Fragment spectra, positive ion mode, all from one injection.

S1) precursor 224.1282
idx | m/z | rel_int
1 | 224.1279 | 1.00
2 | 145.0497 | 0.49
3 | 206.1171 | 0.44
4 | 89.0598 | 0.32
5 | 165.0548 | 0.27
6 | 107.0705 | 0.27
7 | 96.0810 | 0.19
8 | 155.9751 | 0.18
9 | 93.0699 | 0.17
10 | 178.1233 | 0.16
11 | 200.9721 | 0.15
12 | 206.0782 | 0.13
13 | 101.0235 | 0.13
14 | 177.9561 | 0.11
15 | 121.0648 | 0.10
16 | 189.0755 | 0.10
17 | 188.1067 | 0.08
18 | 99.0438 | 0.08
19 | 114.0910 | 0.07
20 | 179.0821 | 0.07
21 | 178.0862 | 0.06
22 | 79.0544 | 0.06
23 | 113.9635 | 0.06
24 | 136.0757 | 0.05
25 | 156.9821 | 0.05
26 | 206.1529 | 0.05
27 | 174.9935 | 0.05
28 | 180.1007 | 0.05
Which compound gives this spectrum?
Composition C12H18NO3+; not identified further. It comes off at 132 s.
Assigned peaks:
  224.1279: C12H18NO3+ precursor
  206.1171: C12H16NO2+ (loss of H2O)
  188.1067: C12H14NO+ (loss of 2 H2O)
  178.1233: C11H16NO+ (loss of CH2O2)
  178.0862: C10H12NO2+ (loss of C2H6O)
  165.0548: C9H9O3+ (loss of C3H9N)
  136.0757: C8H10NO+ (loss of C4H8O2)
  121.0648: C8H9O+ (loss of C4H9NO2)
  114.0910: C6H12NO+ (loss of C6H6O2)
  107.0705: C4H11O3+ (loss of C8H7N)
  101.0235: C4H5O3+ (loss of C8H13N)
  99.0438: C5H7O2+ (loss of C7H11NO)
  96.0810: C6H10N+ (loss of C6H8O3)
  93.0699: C7H9+ (loss of C5H9NO3)
  79.0544: C6H7+ (loss of C6H11NO3)

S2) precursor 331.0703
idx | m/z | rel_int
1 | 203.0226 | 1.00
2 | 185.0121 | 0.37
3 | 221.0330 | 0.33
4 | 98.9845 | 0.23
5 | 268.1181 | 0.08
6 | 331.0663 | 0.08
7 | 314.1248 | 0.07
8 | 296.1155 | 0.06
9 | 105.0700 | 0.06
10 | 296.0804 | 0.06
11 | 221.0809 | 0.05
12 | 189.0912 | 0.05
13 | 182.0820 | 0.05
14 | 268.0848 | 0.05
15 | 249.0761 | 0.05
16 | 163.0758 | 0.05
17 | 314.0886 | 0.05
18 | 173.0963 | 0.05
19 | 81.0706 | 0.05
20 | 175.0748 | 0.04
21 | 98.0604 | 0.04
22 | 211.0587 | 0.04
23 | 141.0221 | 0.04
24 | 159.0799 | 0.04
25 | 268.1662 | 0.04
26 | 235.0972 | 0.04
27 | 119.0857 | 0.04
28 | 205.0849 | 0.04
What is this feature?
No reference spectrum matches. No confident formula. Mass differences fit C6H10O4 to 185.0121. By mass alone: 105.0700 C8H9+. It comes off at 147 s.

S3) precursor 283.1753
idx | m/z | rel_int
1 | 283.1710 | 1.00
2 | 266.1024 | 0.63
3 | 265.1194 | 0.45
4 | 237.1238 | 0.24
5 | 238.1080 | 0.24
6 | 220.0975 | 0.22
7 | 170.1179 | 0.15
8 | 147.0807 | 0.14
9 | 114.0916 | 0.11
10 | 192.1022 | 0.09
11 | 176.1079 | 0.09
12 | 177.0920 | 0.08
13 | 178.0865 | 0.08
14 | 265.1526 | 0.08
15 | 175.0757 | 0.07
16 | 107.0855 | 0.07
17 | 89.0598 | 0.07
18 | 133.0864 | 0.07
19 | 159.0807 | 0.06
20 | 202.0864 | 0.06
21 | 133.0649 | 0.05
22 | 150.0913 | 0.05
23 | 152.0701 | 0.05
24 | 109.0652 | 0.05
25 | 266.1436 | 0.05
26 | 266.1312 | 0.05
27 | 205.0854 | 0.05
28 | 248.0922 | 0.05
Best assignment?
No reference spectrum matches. No confident formula. By mass alone: 170.1179 C9H16NO2+, 150.0913 C9H12NO+, 133.0864 C6H13O3+, 114.0916 C6H12NO+, 89.0598 C4H9O2+. It comes off at 163 s.

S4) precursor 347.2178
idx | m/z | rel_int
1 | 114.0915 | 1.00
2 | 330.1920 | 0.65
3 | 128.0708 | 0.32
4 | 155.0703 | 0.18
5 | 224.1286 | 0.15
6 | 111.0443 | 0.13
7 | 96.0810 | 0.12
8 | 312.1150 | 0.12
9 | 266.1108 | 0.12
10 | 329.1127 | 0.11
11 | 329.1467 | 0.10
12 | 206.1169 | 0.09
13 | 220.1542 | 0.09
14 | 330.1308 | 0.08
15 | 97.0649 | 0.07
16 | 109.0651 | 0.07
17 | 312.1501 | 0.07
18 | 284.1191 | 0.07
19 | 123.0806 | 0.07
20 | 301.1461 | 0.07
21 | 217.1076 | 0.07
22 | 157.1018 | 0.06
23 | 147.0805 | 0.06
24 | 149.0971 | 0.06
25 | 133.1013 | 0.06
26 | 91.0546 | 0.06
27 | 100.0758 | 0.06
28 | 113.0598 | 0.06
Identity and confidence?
Ion formula probably C16H31N2O6+. It comes off at 230 s.
Assigned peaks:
  330.1920: C16H28NO6+ (loss of NH3)
  220.1542: C10H22NO4+ (loss of C6H9NO2)
  217.1076: C10H17O5+ (loss of C6H14N2O)
  157.1018: C12H13+ (loss of C4H18N2O6)
  155.0703: C8H11O3+ (loss of C8H20N2O3)
  149.0971: C10H13O+ (loss of C6H18N2O5)
  147.0805: C10H11O+
  133.1013: C10H13+
  128.0708: C6H10NO2+
  123.0806: C8H11O+
  114.0915: C6H12NO+
  113.0598: C6H9O2+
  111.0443: C6H7O2+
  109.0651: C7H9O+
  100.0758: C5H10NO+
  97.0649: C6H9O+
  96.0810: C6H10N+
  91.0546: C7H7+

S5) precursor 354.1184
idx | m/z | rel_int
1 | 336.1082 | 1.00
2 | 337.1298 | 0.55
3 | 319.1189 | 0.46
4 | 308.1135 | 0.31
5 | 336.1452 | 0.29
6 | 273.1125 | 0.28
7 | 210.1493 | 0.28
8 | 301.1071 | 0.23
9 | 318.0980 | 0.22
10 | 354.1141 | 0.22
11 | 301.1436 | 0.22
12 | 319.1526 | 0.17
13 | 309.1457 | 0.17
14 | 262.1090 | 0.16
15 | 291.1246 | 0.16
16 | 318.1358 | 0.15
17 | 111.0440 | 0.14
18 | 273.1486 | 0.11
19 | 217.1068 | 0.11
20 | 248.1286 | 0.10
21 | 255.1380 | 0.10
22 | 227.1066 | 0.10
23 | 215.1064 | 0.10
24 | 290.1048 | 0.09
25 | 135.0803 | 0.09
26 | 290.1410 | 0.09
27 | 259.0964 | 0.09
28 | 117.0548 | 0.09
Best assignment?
Ion formula probably C16H20NO8+. It comes off at 241 s.

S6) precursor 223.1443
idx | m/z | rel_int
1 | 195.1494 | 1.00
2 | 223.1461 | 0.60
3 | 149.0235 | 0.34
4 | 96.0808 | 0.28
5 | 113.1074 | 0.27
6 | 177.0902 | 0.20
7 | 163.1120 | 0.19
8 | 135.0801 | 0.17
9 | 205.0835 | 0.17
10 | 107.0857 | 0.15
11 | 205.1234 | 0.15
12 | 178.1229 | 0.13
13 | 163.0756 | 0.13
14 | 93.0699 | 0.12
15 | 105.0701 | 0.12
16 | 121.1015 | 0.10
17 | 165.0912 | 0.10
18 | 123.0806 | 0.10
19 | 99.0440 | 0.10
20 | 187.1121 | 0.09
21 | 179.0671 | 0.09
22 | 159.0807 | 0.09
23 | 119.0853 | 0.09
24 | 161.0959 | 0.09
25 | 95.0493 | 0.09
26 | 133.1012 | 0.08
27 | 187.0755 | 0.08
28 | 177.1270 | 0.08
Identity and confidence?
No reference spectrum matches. No confident formula. Mass differences fit CO to 195.1494, CH3NO to 178.1229. By mass alone: 163.1120 C11H15O+, 133.1012 C10H13+, 123.0806 C8H11O+, 121.1015 C9H13+, 119.0853 C9H11+, 113.1074 C6H13N2+, 107.0857 C8H11+, 105.0701 C8H9+, 99.0440 C5H7O2+, 96.0808 C6H10N+, 95.0493 C6H7O+, 93.0699 C7H9+. It comes off at 245 s.

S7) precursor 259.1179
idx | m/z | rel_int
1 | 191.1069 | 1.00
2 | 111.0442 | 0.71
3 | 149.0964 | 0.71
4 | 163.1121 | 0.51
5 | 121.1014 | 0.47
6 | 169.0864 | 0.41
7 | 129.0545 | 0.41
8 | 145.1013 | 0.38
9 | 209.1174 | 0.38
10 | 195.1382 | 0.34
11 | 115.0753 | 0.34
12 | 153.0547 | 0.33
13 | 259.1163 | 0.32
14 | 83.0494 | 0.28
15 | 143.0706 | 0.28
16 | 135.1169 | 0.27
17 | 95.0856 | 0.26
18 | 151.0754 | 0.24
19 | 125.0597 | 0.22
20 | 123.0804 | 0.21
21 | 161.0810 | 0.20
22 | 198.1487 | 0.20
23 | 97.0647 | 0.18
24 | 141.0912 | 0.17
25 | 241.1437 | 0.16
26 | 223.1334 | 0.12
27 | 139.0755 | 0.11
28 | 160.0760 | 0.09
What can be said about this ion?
Ion formula probably C12H19O6+. It comes off at 331 s.
Assigned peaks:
  259.1163: C12H19O6+ precursor
  169.0864: C9H13O3+ (loss of C3H6O3)
  163.1121: C11H15O+ (loss of CH4O5)
  161.0810: C7H13O4+ (loss of C5H6O2)
  153.0547: C8H9O3+ (loss of C4H10O3)
  151.0754: C9H11O2+ (loss of C3H8O4)
  149.0964: C10H13O+ (loss of C2H6O5)
  145.1013: C11H13+ (loss of CH6O6)
  143.0706: C7H11O3+ (loss of C5H8O3)
  141.0912: C8H13O2+ (loss of C4H6O4)
  139.0755: C8H11O2+ (loss of C4H8O4)
  135.1169: C10H15+ (loss of C2H4O6)
  129.0545: C6H9O3+ (loss of C6H10O3)
  125.0597: C7H9O2+ (loss of C5H10O4)
  123.0804: C8H11O+ (loss of C4H8O5)
  121.1014: C9H13+ (loss of C3H6O6)
  115.0753: C6H11O2+ (loss of C6H8O4)
  111.0442: C6H7O2+ (loss of C6H12O4)
  97.0647: C6H9O+ (loss of C6H10O5)
  95.0856: C7H11+ (loss of C5H8O6)
  83.0494: C5H7O+ (loss of C7H12O5)

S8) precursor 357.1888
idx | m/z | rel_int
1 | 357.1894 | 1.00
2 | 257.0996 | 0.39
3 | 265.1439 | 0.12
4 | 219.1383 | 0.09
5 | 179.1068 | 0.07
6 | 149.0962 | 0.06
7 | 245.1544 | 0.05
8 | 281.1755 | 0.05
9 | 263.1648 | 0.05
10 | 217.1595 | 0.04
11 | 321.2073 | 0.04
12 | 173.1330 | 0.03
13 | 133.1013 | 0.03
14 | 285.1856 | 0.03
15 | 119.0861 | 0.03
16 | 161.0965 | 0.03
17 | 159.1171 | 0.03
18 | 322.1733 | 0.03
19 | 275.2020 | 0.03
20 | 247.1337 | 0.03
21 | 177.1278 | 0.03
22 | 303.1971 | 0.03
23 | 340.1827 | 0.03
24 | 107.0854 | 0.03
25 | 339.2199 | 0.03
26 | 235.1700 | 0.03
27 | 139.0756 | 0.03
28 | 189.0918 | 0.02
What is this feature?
C16H30NaO7+; most likely C16H30O7 as [M+Na]+. No structure assigned. This ion alone may not settle the call. It comes off at 361 s.
Assigned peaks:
  357.1894: C16H30NaO7+ precursor
  281.1755: C16H25O4+ (loss of H5NaO3)
  265.1439: C15H21O4+ (loss of CH9NaO3)
  263.1648: C16H23O3+ (loss of H7NaO4)
  257.0996: C10H18NaO6+ (loss of C6H12O)
  247.1337: C15H19O3+ (loss of CH11NaO4)
  235.1700: C15H23O2+ (loss of CH7NaO5)
  219.1383: C14H19O2+ (loss of C2H11NaO5)
  217.1595: C15H21O+ (loss of CH9NaO6)
  189.0918: C12H13O2+ (loss of C4H17NaO5)
  179.1068: C11H15O2+ (loss of C5H15NaO5)
  177.1278: C12H17O+ (loss of C4H13NaO6)
  173.1330: C13H17+ (loss of C3H13NaO7)
  161.0965: C11H13O+ (loss of C5H17NaO6)
  159.1171: C12H15+ (loss of C4H15NaO7)
  149.0962: C10H13O+
  139.0756: C8H11O2+
  133.1013: C10H13+
  119.0861: C9H11+
  107.0854: C8H11+

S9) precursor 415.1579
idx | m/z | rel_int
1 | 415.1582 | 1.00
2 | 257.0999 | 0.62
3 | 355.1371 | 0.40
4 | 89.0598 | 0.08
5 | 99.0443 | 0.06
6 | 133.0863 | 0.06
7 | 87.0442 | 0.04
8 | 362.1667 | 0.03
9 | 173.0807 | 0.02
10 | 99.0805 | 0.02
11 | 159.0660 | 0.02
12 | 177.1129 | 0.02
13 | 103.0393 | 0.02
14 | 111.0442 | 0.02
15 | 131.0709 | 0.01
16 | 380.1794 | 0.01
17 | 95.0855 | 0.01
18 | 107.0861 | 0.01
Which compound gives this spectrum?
C17H28NaO10+; most likely C17H28O10 as [M+Na]+. No structure assigned. This ion alone may not settle the call. It comes off at 378 s.
Assigned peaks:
  415.1582: C17H28NaO10+ precursor
  355.1371: C15H24NaO8+ (loss of C2H4O2)
  257.0999: C10H18NaO6+ (loss of C7H10O4)
  133.0863: C6H13O3+
  99.0443: C5H7O2+
  89.0598: C4H9O2+
  87.0442: C4H7O2+

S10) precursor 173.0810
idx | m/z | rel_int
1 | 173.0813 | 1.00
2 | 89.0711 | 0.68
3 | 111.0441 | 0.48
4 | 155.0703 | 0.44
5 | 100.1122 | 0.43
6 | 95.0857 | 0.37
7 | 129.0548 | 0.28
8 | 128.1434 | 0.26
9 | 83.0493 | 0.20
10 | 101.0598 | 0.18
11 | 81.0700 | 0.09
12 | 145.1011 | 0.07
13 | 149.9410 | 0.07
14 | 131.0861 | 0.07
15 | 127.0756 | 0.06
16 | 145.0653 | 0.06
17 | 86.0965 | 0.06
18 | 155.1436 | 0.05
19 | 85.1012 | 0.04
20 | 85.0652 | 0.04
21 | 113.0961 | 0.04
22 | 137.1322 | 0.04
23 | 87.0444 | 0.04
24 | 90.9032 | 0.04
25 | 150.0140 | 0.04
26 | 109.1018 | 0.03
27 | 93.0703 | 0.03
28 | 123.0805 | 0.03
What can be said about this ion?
Composition C8H13O4+; not identified further. Possibly formed in the source. It comes off at 394 s.
Assigned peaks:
  173.0813: C8H13O4+ precursor
  155.0703: C8H11O3+ (loss of H2O)
  129.0548: C6H9O3+ (loss of C2H4O)
  127.0756: C7H11O2+ (loss of CH2O2)
  111.0441: C6H7O2+ (loss of C2H6O2)
  101.0598: C5H9O2+ (loss of C3H4O2)
  95.0857: C7H11+ (loss of CH2O4)
  93.0703: C7H9+ (loss of CH4O4)
  87.0444: C4H7O2+ (loss of C4H6O2)
  85.1012: C6H13+ (loss of C2O4)
  85.0652: C5H9O+ (loss of C3H4O3)
  83.0493: C5H7O+ (loss of C3H6O3)
  81.0700: C6H9+ (loss of C2H4O4)

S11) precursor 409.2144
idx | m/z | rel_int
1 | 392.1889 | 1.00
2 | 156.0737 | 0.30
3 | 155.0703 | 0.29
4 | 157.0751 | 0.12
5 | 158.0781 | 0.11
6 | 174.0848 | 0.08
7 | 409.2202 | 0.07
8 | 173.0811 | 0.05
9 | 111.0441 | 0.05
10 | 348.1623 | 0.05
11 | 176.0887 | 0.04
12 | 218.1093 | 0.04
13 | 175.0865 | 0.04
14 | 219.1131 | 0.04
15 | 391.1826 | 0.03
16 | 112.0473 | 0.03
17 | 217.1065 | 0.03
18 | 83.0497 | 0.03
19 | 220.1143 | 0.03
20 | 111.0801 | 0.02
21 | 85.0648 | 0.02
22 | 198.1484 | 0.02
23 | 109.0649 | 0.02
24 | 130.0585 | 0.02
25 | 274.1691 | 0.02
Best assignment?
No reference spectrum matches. No confident formula. Mass differences fit NH3 to 392.1889. By mass alone: 173.0811 C8H13O4+, 155.0703 C8H11O3+. It comes off at 459 s.

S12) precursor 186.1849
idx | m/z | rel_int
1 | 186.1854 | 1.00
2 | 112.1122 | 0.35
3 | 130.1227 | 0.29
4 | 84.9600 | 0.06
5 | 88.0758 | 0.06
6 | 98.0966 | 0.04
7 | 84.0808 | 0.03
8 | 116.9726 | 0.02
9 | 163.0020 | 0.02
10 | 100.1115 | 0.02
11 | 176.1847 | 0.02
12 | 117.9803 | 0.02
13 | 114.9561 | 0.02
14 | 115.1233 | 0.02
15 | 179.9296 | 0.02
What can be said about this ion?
C11H24NO+; most likely C11H23NO as [M+H]+. No structure assigned. It comes off at 482 s.
Assigned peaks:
  186.1854: C11H24NO+ precursor
  130.1227: C7H16NO+ (loss of C4H8)
  112.1122: C7H14N+ (loss of C4H10O)
  100.1115: C6H14N+ (loss of C5H10O)
  98.0966: C6H12N+ (loss of C5H12O)
  88.0758: C4H10NO+ (loss of C7H14)
  84.0808: C5H10N+ (loss of C6H14O)

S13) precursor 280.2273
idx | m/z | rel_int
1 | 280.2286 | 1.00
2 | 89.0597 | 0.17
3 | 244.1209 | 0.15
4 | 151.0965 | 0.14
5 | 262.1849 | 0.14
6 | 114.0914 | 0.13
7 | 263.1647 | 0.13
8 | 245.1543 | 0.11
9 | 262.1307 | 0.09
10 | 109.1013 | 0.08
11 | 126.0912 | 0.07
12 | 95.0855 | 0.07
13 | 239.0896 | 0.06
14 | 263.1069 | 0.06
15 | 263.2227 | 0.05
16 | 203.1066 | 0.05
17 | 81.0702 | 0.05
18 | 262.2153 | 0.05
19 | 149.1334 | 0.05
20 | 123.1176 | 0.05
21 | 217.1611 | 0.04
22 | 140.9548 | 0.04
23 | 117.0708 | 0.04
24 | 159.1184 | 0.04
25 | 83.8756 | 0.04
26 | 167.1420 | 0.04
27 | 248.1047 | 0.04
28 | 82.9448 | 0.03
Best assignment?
Composition C17H30NO2+; not identified further. It comes off at 568 s.

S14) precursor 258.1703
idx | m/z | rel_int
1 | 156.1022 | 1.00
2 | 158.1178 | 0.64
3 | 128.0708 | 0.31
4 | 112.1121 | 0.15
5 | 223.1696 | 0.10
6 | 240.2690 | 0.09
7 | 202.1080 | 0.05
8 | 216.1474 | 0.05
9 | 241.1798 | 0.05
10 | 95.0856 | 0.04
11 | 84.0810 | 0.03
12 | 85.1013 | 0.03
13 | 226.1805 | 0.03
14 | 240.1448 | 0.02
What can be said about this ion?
Tentatively 1-O-tert-butyl 3-O-ethyl piperidine-1,3-dicarboxylate, CCOC(=O)C1CCCN(C(=O)OC(C)(C)C)C1 or a related isomer (C13H23NO4, [M+H]+). It comes off at 574 s.
Assigned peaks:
  202.1080: C9H16NO4+ (loss of C4H8)
  158.1178: C8H16NO2+ (loss of C5H8O2)
  156.1022: C8H14NO2+ (loss of C5H10O2)
  128.0708: C6H10NO2+ (loss of C7H14O2)
  112.1121: C7H14N+ (loss of C6H10O4)
  95.0856: C7H11+ (loss of C6H13NO4)
Structure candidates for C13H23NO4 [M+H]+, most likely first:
  1-O-tert-butyl 3-O-ethyl piperidine-1,3-dicarboxylate, CCOC(=O)C1CCCN(C(=O)OC(C)(C)C)C1: 36%
  1-O-tert-butyl 2-O-ethyl piperidine-1,2-dicarboxylate, CCOC(=O)C1CCCCN1C(=O)OC(C)(C)C: 4%
  something else: 60%

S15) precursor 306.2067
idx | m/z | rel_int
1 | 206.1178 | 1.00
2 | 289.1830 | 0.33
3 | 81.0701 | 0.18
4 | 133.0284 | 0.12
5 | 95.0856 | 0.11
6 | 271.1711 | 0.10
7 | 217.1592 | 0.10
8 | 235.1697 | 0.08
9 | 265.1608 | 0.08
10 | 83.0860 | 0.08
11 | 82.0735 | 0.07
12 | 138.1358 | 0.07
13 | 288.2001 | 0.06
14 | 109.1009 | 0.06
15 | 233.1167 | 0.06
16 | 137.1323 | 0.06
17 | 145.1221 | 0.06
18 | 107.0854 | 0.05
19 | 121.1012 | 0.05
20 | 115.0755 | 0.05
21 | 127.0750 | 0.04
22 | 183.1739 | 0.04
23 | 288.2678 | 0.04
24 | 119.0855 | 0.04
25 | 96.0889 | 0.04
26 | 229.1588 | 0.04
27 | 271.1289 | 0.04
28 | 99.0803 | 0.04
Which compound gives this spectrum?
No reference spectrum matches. No confident formula. By mass alone: 145.1221 C8H17O2+, 137.1323 C10H17+, 121.1012 C9H13+, 109.1009 C8H13+, 107.0854 C8H11+, 95.0856 C7H11+, 83.0860 C6H11+, 81.0701 C6H9+. It comes off at 574 s.

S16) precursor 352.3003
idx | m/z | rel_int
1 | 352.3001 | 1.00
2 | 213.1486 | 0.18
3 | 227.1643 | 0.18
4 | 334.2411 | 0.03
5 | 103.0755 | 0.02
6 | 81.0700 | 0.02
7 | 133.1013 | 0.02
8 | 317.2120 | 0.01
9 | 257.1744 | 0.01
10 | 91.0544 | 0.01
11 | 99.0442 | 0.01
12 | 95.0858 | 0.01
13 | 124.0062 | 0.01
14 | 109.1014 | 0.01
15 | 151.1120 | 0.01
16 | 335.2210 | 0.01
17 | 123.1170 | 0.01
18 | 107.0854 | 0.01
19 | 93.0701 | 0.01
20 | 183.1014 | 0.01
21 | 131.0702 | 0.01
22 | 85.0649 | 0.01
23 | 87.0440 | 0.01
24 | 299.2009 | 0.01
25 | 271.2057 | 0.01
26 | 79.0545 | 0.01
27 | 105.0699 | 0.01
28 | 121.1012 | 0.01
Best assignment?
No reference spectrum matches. No confident formula. By mass alone: 151.1120 C10H15O+, 133.1013 C10H13+, 123.1170 C9H15+, 109.1014 C8H13+, 103.0755 C5H11O2+, 99.0442 C5H7O2+, 95.0858 C7H11+, 91.0544 C7H7+, 81.0700 C6H9+. It comes off at 591 s.

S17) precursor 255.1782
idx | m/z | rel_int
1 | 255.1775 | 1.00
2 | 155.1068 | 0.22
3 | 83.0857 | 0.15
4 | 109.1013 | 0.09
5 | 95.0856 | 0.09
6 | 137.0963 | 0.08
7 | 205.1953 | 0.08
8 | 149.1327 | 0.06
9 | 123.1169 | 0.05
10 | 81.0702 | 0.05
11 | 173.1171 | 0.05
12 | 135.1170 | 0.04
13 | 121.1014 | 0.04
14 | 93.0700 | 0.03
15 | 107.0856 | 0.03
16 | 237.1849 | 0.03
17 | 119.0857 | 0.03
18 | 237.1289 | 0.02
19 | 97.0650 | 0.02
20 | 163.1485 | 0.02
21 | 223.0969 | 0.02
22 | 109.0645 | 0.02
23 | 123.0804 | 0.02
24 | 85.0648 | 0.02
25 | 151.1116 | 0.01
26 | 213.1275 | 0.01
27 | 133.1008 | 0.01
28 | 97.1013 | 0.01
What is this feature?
Ion formula probably C15H27OS+. This scan alone may not settle the call. It comes off at 596 s.
Assigned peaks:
  255.1775: C15H27OS+ precursor
  205.1953: C15H25+ (loss of H2OS)
  163.1485: C12H19+ (loss of C3H8OS)
  151.1116: C10H15O+ (loss of C5H12S)
  149.1327: C11H17+ (loss of C4H10OS)
  137.0963: C9H13O+ (loss of C6H14S)
  135.1170: C10H15+ (loss of C5H12OS)
  133.1008: C10H13+ (loss of C5H14OS)
  123.1169: C9H15+ (loss of C6H12OS)
  123.0804: C8H11O+ (loss of C7H16S)
  121.1014: C9H13+ (loss of C6H14OS)
  119.0857: C9H11+ (loss of C6H16OS)
  109.1013: C8H13+ (loss of C7H14OS)
  109.0645: C7H9O+ (loss of C8H18S)
  107.0856: C8H11+ (loss of C7H16OS)
  97.1013: C7H13+ (loss of C8H14OS)
  97.0650: C6H9O+ (loss of C9H18S)
  95.0856: C7H11+ (loss of C8H16OS)
  93.0700: C7H9+ (loss of C8H18OS)
  85.0648: C5H9O+ (loss of C10H18S)
  83.0857: C6H11+ (loss of C9H16OS)
  81.0702: C6H9+ (loss of C9H18OS)

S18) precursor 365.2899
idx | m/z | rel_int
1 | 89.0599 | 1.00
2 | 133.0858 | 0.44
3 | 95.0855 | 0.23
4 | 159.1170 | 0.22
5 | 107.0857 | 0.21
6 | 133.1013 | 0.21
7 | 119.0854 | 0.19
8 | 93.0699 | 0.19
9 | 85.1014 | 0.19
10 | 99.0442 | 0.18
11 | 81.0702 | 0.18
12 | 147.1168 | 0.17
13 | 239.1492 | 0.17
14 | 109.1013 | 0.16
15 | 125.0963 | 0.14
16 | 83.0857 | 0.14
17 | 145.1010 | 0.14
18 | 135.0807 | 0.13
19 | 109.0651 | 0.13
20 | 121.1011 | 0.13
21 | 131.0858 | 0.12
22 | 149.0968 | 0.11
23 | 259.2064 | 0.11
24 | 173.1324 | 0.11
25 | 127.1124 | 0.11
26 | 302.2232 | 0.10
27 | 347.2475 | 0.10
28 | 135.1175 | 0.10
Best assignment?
C19H41O6+; most likely C19H40O6 as [M+H]+. No structure assigned. It comes off at 607 s.
Assigned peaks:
  239.1492: C10H23O6+ (loss of C9H18)
  173.1324: C13H17+ (loss of C6H24O6)
  159.1170: C12H15+
  149.0968: C10H13O+
  147.1168: C11H15+
  145.1010: C11H13+
  135.1175: C10H15+
  135.0807: C9H11O+
  133.1013: C10H13+
  133.0858: C6H13O3+
  131.0858: C10H11+
  127.1124: C8H15O+
  125.0963: C8H13O+
  121.1011: C9H13+
  119.0854: C9H11+
  109.1013: C8H13+
  109.0651: C7H9O+
  107.0857: C8H11+
  99.0442: C5H7O2+
  95.0855: C7H11+
  93.0699: C7H9+
  89.0599: C4H9O2+
  85.1014: C6H13+
  83.0857: C6H11+
  81.0702: C6H9+

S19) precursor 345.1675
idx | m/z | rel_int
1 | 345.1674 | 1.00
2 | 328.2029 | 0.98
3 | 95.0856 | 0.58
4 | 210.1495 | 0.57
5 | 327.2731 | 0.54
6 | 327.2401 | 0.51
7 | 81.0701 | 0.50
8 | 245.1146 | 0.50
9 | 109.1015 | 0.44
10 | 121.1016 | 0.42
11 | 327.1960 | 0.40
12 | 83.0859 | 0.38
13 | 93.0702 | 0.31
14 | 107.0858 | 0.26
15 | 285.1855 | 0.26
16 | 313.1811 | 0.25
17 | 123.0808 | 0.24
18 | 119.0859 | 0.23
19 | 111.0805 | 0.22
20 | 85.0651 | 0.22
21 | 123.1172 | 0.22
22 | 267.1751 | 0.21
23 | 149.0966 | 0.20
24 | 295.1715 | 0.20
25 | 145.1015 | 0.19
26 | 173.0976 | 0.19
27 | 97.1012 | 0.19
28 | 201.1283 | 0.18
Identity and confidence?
Ion formula probably C18H26NaO5+. It comes off at 617 s.
Assigned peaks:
  345.1674: C18H26NaO5+ precursor
  245.1146: C13H18NaO3+ (loss of C5H8O2)
  201.1283: C14H17O+ (loss of C4H9NaO4)
  149.0966: C10H13O+ (loss of C8H13NaO4)
  145.1015: C11H13+
  123.1172: C9H15+
  123.0808: C8H11O+
  121.1016: C9H13+
  119.0859: C9H11+
  111.0805: C7H11O+
  109.1015: C8H13+
  107.0858: C8H11+
  97.1012: C7H13+
  95.0856: C7H11+
  93.0702: C7H9+
  85.0651: C5H9O+
  83.0859: C6H11+
  81.0701: C6H9+

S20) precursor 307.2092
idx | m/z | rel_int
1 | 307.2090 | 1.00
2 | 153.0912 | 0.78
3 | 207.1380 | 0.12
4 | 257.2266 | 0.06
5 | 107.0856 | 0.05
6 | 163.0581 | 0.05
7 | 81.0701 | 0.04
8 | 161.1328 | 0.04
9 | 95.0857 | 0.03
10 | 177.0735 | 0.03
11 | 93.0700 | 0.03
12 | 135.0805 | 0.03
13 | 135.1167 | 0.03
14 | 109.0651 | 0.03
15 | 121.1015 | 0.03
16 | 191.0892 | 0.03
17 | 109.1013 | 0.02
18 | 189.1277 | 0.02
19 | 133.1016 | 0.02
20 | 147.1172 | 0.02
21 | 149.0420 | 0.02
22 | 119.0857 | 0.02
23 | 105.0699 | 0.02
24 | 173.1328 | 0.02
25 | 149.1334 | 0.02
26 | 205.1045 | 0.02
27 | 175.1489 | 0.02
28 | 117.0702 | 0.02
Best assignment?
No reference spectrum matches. No confident formula. By mass alone: 107.0856 C8H11+, 81.0701 C6H9+. It comes off at 650 s.

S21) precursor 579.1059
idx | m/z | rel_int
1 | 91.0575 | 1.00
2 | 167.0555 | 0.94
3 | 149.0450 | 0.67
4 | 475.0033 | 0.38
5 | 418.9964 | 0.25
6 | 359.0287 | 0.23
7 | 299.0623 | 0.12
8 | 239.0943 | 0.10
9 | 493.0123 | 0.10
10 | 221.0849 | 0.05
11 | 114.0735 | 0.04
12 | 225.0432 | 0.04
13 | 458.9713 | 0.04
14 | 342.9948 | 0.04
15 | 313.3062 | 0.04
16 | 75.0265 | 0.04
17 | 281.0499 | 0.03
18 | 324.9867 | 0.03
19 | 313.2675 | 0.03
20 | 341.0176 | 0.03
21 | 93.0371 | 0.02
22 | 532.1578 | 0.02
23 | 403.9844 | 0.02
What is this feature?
Reads as siloxane background ion. It comes off at 683 s.

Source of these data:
Source given for the study: environmental samples
Instrument: Q Exactive
Study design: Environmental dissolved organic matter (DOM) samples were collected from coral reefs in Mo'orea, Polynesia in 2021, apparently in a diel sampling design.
Setting: coral reef
Material: reef water dissolved organic matter
Study: Moorea2021 Diel PearlJam Recharge
Keywords: Coral reefs, DOM
